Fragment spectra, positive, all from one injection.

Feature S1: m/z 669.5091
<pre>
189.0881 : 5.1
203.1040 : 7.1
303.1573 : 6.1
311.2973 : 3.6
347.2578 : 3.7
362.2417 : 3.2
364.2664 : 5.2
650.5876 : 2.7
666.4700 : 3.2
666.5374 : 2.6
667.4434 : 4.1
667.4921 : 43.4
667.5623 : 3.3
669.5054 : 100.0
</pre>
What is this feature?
Best ion formula, uncertain: C42H69O6+. Eluted at 13.2 min.

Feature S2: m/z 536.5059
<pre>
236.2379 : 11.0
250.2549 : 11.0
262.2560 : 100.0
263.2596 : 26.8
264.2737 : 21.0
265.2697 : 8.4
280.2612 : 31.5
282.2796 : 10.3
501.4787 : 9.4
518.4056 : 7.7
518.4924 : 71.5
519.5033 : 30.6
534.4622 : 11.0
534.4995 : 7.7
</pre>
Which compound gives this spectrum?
Composition C34H66NO3+; not identified further. A better scan would help confirm this. Eluted at 13.2 min.

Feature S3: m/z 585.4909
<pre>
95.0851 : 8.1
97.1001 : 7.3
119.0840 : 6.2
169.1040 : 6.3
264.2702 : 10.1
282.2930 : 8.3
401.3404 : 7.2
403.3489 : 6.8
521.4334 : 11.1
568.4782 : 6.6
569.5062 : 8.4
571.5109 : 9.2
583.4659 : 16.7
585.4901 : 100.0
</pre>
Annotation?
By mass alone: 97.1001 C7H13+, 95.0851 C7H11+. Eluted at 13.2 min.

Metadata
Organism: Mus musculus
Acquired on: maXis
Sample: treatment: high-fat diet; time: 6 months; material: feces; strain: C57Bl/6; health: NASH, obesity, CD8KO; method: reverse phase C18, ESI positive, maXis Impact HD; antibiotics: none; extract: ethanol-water (9:1); genotype: Cd8a knockout
Data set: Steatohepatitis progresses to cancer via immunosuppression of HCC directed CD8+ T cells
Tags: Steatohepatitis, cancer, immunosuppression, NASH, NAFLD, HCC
